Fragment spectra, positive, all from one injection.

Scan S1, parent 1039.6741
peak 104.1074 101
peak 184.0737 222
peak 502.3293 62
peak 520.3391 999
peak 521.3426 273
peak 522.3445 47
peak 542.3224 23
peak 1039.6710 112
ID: Best ion formula, uncertain: C52H101N2O14P2+. This scan alone may not settle the call. Some main peaks are unassigned, so the spectrum may be mixed. tR 397 s.

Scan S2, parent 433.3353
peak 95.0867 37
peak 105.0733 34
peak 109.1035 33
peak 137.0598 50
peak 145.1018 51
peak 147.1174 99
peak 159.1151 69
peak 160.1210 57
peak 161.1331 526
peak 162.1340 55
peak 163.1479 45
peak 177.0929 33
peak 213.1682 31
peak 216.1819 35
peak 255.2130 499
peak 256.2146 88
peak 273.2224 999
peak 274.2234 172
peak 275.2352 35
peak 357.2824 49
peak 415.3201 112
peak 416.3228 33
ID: Best ion formula, uncertain: C27H45O4+. This scan alone may not settle the call. tR 482 s.
Possible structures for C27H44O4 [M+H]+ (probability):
Gitogenin, CC1CCC2(OC1)OC1CC3C4CCC5CC(O)C(O)CC5(C)C4CCC3(C)C1C2C 0.07
5beta-spirostan-1beta,3alpha-diol, CC1CCC2(OC1)OC1CC3C4CCC5CC(O)CC(O)C5(C)C4CCC3(C)C1C2C 0.05
Rockogenin, CC1CCC2(OC1)OC1CC3C4CCC5CC(O)CCC5(C)C4CC(O)C3(C)C1C2C 0.03
Digalogenin, CC1CCC2(OC1)OC1C(O)C3C4CCC5CC(O)CCC5(C)C4CCC3(C)C1C2C 0.03
Chlorogenin, CC1CCC2(OC1)OC1CC3C4CC(O)C5CC(O)CCC5(C)C4CCC3(C)C1C2C 0.03
not listed 0.79
Fragment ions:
137.0598: C8H9O2+
145.1018: C11H13+
147.1174: C11H15+
161.1331: C12H17+
163.1479: C12H19+
273.2224: C19H29O+ loss of C8H16O3
415.3201: C27H43O3+ loss of H2O

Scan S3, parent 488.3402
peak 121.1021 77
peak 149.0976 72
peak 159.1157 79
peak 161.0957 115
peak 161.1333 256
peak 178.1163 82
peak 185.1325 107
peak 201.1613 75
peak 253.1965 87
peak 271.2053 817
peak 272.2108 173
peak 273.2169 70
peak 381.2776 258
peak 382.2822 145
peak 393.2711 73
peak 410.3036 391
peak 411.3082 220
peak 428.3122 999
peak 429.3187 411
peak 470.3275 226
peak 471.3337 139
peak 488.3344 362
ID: Ion C29H46NO5+, likely [M+H]+ of C29H45NO5; structure open. Class: Steroids and steroid derivatives. tR 245 s.
Fragment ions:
121.1021: C9H13+
161.0957: C11H13O+
161.1333: C12H17+
185.1325: C14H17+
253.1965: C19H25+
271.2053: C19H27O+
381.2776: C26H37O2+ loss of C3H9NO3
410.3036: C24H42O5+•
470.3275: C29H44NO4+ loss of H2O
471.3337: C29H45NO4+•
488.3344: C29H46NO5+ precursor

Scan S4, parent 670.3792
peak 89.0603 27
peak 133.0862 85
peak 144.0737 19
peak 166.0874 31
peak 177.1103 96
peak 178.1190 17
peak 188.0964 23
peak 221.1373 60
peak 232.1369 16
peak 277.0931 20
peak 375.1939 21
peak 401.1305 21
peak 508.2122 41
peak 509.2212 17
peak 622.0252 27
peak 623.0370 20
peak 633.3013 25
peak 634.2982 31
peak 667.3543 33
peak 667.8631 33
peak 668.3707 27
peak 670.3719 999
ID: By mass alone: 133.0862 C6H13O3+, 89.0603 C4H9O2+. Often a marker: 133.0862 (polyethylene glycol unit), 89.0603 (polyethylene glycol unit); isomers are possible. Formula: undetermined. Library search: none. tR 177 s.

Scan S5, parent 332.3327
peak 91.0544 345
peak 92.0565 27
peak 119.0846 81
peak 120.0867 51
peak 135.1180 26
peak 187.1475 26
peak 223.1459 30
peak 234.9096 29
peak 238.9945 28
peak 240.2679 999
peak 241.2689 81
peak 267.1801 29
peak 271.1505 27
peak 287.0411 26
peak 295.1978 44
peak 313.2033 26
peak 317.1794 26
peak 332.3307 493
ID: Likely Benzyl-dimethyl-tetradecylammonium, CCCCCCCCCCCCCC[N+](C)(C)Cc1ccccc1 or a close isomer (C23H42N, [M]+). Class: Benzene and substituted derivatives. This scan alone may not settle the call. tR 526 s.
Possible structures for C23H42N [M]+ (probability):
Benzyl-dimethyl-tetradecylammonium, CCCCCCCCCCCCCC[N+](C)(C)Cc1ccccc1 0.90
not listed 0.10
Fragment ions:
91.0544: C7H7+
240.2679: C16H34N+ loss of C7H8
332.3307: C23H42N+ precursor

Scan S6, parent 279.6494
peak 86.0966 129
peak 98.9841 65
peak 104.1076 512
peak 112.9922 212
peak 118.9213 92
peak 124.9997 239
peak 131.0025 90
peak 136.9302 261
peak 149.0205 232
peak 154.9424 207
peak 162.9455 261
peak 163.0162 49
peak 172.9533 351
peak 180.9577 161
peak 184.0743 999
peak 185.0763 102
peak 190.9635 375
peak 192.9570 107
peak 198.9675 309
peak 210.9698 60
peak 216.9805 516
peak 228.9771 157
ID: Formula: undetermined. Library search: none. tR 398 s.

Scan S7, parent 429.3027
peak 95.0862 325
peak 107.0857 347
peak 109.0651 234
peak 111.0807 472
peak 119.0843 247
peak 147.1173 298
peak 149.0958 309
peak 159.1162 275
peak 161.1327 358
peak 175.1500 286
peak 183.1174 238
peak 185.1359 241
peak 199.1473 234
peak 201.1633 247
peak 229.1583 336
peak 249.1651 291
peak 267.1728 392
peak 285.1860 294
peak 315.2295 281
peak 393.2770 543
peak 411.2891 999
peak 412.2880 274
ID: Composition C27H41O4+; not identified further. tR 453 s.

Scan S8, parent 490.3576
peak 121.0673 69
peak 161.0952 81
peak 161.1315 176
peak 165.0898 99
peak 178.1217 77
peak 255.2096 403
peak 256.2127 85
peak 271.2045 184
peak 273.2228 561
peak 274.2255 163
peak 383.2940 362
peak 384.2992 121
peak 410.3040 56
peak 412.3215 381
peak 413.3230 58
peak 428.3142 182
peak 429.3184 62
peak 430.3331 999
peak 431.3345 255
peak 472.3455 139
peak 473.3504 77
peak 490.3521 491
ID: Ion C29H48NO5+, likely [M+H]+ of C29H47NO5; structure open. Class: Steroids and steroid derivatives. This scan alone may not settle the call. tR 255 s.
Fragment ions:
271.2045: C19H27O+
273.2228: C19H29O+
383.2940: C26H39O2+ loss of C3H9NO3
410.3040: C27H40NO2+ loss of C2H8O3
412.3215: C27H42NO2+ loss of C2H6O3
428.3142: C27H42NO3+ loss of C2H6O2
430.3331: C27H44NO3+ loss of C2H4O2
490.3521: C29H48NO5+ precursor

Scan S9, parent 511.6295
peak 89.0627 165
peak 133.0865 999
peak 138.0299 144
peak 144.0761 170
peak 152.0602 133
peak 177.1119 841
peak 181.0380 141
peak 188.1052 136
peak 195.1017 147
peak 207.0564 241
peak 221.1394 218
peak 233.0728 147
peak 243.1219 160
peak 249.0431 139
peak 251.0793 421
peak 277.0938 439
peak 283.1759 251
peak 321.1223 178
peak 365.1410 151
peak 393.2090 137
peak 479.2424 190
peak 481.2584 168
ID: By mass alone: 144.0761 C5H10N3O2+, 138.0299 C5H4N3O2+, 133.0865 C6H13O3+. Often a marker: 133.0865 (polyethylene glycol unit); isomers are possible. Formula: undetermined. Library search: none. tR 190 s.

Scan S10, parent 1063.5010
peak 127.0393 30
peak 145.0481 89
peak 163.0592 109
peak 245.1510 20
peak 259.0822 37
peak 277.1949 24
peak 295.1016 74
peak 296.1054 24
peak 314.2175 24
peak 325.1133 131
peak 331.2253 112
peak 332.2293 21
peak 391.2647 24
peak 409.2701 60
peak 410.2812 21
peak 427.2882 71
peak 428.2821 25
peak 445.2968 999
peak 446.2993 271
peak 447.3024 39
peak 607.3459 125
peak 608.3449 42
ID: Ion C50H79O24+, likely [M+H]+ of C50H78O24; structure open. Class: Steroids and steroid derivatives. tR 247 s.
Possible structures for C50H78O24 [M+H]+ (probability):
CC1CCC2(OC1)OC1CC3C4CCC5CC(OC6OC(CO)C(OC7OC(CO)C(O)C(OC8OCC(O)C(O)C8O)C7OC7OC(CO)C(O)C(O)C7O)C(O)C6O)C(O)CC5(C)C4=CC(=O)C3(C)C1C2C 0.30
not listed 0.70
Fragment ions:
295.1016: C11H19O9+
325.1133: C12H21O10+
445.2968: C27H41O5+
607.3459: C33H51O10+

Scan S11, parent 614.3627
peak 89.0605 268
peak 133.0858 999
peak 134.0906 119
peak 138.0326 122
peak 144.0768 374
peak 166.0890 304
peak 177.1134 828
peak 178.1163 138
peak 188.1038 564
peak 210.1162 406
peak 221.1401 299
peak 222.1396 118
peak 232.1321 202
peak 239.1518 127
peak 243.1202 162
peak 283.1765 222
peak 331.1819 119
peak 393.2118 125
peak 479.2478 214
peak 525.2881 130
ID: By mass alone: 144.0768 C5H10N3O2+, 89.0605 C4H9O2+. Often a marker: 89.0605 (polyethylene glycol unit); isomers are possible. Formula: undetermined. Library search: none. tR 204 s.

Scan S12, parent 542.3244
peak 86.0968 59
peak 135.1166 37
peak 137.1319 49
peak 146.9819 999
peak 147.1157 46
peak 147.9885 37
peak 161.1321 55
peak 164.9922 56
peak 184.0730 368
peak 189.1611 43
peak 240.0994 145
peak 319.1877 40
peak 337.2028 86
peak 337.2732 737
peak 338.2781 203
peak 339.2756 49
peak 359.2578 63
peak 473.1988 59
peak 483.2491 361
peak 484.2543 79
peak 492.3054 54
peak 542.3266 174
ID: Ion C26H50NNaO7P+, likely [M+Na]+ of C26H50NO7P; structure open. Class: Glycerophospholipids. tR 385 s.
Fragment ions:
86.0968: C5H12N+
137.1319: C10H17+
146.9819: C2H5NaO4P+
161.1321: C12H17+
164.9922: C2H7NaO5P+
319.1877: C17H28NaO4+
483.2491: C23H41NaO7P+ loss of C3H9N
492.3054: C22H48NNaO7P+ loss of C4H2
542.3266: C26H50NNaO7P+ precursor

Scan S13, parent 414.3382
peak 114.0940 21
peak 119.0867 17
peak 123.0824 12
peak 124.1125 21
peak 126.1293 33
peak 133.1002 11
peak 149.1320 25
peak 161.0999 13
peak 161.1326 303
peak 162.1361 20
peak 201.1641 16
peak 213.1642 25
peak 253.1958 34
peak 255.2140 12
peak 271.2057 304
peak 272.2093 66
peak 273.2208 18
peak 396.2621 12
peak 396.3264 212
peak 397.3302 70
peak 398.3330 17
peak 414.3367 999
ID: Tentatively Solasodine, CC1CCC2(NC1)OC1CC3C4CC=C5CC(O)CCC5(C)C4CCC3(C)C1C2C (C27H43NO2, [M+H]+). Class: Steroids and steroid derivatives. tR 284 s.
Possible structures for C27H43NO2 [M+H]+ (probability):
Solasodine, CC1CCC2(NC1)OC1CC3C4CC=C5CC(O)CCC5(C)C4CCC3(C)C1C2C 0.60
CC1CCC2(NC1)OC1CC3C4CCC5CCC=C(O)C5(C)C4CCC3(C)C1C2C 0.06
not listed 0.34
Fragment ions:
124.1125: C8H14N+
149.1320: C11H17+
161.1326: C12H17+
201.1641: C15H21+
213.1642: C16H21+
253.1958: C19H25+ loss of C8H19NO2
271.2057: C19H27O+ loss of C8H17NO
273.2208: C19H29O+ loss of C8H15NO
396.3264: C27H42NO+ loss of H2O
414.3367: C27H44NO2+ precursor

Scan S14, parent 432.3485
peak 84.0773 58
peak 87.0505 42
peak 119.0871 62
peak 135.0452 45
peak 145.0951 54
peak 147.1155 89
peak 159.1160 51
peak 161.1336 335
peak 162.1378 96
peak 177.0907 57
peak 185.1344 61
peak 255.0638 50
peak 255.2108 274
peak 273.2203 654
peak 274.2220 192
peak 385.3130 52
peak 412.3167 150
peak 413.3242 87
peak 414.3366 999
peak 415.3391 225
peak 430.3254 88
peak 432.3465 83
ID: Ion C27H46NO3+, likely [M+H]+ of C27H45NO3; structure open. Class: Steroids and steroid derivatives. This scan alone may not settle the call. tR 203 s.
Possible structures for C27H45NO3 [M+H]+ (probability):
CC1CNC2(OC3CC4C5CCC6CC(O)CCC6(C)C5CCC4(C)C3C2C)C(O)C1 0.16
Peimine, CC1CCC2N(C1)CC1C3CC4C(CC(O)C5CC(O)CCC54C)C3CCC1C2(C)O 0.08
CC1CNC2C(C)C3C(CC4C5CCC6CC(O)CCC6(C)C5CCC43C)OC2(O)C1 0.08
CC1CNC2(CC1O)OC1CC3C4CCC5CC(O)CCC5(C)C4CCC3(C)C1C2C 0.04
not listed 0.64
Fragment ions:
135.0452: C8H7O2+
161.1336: C12H17+
177.0907: C11H13O2+
255.2108: C19H27+ loss of C8H19NO3
273.2203: C19H29O+ loss of C8H17NO2
414.3366: C27H44NO2+ loss of H2O
432.3465: C27H46NO3+ precursor

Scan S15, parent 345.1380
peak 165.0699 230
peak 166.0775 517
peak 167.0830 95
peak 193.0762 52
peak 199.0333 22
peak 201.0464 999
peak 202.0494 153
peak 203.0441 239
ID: [M+H]+ of C19H21ClN2O2, probably De(carboxymethoxy) cetirizine acetic acid, O=C(O)CN1CCN(C(c2ccccc2)c2ccc(Cl)cc2)CC1. Class: Benzene and substituted derivatives. tR 215 s.
Possible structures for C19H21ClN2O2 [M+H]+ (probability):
De(carboxymethoxy) cetirizine acetic acid, O=C(O)CN1CCN(C(c2ccccc2)c2ccc(Cl)cc2)CC1 0.78
not listed 0.22
Fragment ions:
165.0699: C13H9+ loss of C6H13ClN2O2
166.0775: C13H10+•
193.0762: C13H9N2+ loss of C6H13ClO2
201.0464: C13H10Cl+ (piece *C(c1ccccc1)c1ccc(Cl)cc1)

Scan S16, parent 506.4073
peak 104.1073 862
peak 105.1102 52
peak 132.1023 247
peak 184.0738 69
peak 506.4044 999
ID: By mass alone: 132.1023 C6H14NO2+, 104.1073 C5H14NO+. Often a marker: 104.1073 (choline); isomers are possible. Candidate ion formulas, none certain: C27H56NO7+, score 0.72. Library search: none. tR 458 s.

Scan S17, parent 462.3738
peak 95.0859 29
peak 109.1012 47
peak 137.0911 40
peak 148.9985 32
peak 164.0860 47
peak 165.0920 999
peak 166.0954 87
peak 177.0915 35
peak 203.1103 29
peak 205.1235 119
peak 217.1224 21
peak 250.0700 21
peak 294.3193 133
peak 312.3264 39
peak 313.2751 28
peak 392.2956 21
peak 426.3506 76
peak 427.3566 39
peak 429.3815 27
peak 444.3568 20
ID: By mass alone: 165.0920 C10H13O2+. Candidate ion formulas, none certain: C25H53NO4P+, score 0.26. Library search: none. tR 531 s.

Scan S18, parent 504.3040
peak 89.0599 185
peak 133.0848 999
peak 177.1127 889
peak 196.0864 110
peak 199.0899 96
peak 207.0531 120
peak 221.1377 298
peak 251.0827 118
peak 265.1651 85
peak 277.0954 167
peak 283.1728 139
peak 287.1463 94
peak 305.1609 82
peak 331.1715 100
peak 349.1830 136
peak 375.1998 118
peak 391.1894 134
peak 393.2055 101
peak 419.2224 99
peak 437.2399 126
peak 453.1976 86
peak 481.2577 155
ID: Composition C21H46NO12+; not identified further. This scan alone may not settle the call. tR 188 s.

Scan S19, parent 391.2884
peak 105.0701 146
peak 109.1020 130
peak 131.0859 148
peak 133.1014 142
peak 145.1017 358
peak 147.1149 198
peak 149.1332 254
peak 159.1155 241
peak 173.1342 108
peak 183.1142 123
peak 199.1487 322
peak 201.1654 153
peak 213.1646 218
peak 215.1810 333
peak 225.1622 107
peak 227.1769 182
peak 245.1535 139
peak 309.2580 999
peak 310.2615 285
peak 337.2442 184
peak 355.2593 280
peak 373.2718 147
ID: Tentatively 12-Ketolithocholic acid, CC(CCC(=O)O)C1CCC2C3CCC4CC(O)CCC4(C)C3CC(=O)C12C (C24H38O4, [M+H]+). Class: Steroids and steroid derivatives. tR 325 s.
Possible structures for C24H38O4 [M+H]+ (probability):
12-Ketolithocholic acid, CC(CCC(=O)O)C1CCC2C3CCC4CC(O)CCC4(C)C3CC(=O)C12C 0.54
CC(CC(O)C(=O)O)C1CCC2C3CCC4CCCCC4(C)C3CC(=O)C12C 0.05
7beta-Hydroxy-12-oxo-5beta-cholan-24-oic Acid, CC(CCC(=O)O)C1CCC2C3C(O)CC4CCCCC4(C)C3CC(=O)C12C 0.04
not listed 0.37
Fragment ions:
105.0701: C8H9+
109.1020: C8H13+
131.0859: C10H11+
133.1014: C10H13+
145.1017: C11H13+
149.1332: C11H17+
199.1487: C15H19+ loss of C9H20O4
213.1646: C16H21+ loss of C8H18O4
245.1535: C16H21O2+ loss of C8H18O2
309.2580: C23H33+ loss of CH6O4

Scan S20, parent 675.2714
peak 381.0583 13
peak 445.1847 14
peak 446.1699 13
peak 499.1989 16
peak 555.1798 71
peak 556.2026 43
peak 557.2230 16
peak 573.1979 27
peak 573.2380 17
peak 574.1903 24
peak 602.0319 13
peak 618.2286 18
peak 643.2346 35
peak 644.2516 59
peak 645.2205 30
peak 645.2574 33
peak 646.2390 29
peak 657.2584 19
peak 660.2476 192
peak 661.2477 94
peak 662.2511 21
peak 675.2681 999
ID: Best ion formula, uncertain: C38H40N2NaO8+. tR 308 s.
Fragment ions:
381.0583: C18H14NaO8+
499.1989: C31H28N2NaO3+ loss of C7H12O5
556.2026: C35H28N2O5+•
573.1979: C33H30N2NaO6+ loss of C5H10O2
644.2516: C37H37N2NaO7+•
645.2205: C36H34N2NaO8+ loss of C2H6
645.2574: C37H38N2NaO7+ loss of CH2O
646.2390: C37H37NNaO8+ loss of CH3N
657.2584: C38H38N2NaO7+ loss of H2O
660.2476: C37H37N2NaO8+•
675.2681: C38H40N2NaO8+ precursor

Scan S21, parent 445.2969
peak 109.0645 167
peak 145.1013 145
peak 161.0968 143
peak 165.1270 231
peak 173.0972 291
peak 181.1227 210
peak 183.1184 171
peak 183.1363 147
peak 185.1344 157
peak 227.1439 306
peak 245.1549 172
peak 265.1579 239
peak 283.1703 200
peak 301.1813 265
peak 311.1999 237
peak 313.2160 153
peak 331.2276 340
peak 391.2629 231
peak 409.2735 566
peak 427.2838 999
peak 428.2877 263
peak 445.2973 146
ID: Ion C27H41O5+, likely [M+H]+ of C27H40O5; structure open. tR 345 s.
Possible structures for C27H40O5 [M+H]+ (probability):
CC1CCC2(OC1)OC1CC3C4CCC5=CC(O)C(O)CC5(C)C4CC(=O)C3(C)C1C2C 0.10
CC1CCC2(OC1)OC1CC3C4CCC5CC(=O)CCC5(C)C4CC(=O)C3(C)C1(O)C2C 0.05
not listed 0.85
Fragment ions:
109.0645: C7H9O+
145.1013: C11H13+
161.0968: C11H13O+
165.1270: C11H17O+
173.0972: C12H13O+
181.1227: C11H17O2+
227.1439: C16H19O+
245.1549: C16H21O2+
283.1703: C19H23O2+ loss of C8H18O3
301.1813: C19H25O3+ loss of C8H16O2
311.1999: C21H27O2+ loss of C6H14O3
313.2160: C21H29O2+ loss of C6H12O3
331.2276: C21H31O3+ loss of C6H10O2
391.2629: C27H35O2+ loss of 3 H2O
409.2735: C27H37O3+ loss of 2 H2O
427.2838: C27H39O4+ loss of H2O
445.2973: C27H41O5+ precursor

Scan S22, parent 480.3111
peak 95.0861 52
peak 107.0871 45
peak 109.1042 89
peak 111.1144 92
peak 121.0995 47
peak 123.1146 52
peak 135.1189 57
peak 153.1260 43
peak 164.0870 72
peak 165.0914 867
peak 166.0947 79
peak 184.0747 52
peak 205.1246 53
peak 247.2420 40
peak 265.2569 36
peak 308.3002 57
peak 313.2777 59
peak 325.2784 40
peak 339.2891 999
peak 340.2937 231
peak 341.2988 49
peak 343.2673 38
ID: Composition C23H47NO7P+; not identified further. Class: Glycerophospholipids. This scan alone may not settle the call. tR 428 s.
Fragment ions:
95.0861: C7H11+
165.0914: C10H13O2+
339.2891: C21H39O3+ loss of C2H8NO4P

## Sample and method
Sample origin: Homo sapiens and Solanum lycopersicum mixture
MS platform: maXis
Study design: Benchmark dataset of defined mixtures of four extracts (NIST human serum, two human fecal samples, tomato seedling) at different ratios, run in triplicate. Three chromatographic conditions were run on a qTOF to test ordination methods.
Run details: extract: 70/30 methanol/water, SPE Oasis HLB; material: mixture of human serum (NIST SRM 1950), human fecal extracts and tomato seedling extract; serum percent: 40
Study: Gradient benchmark dataset for ordination methods (q-TOF data only)
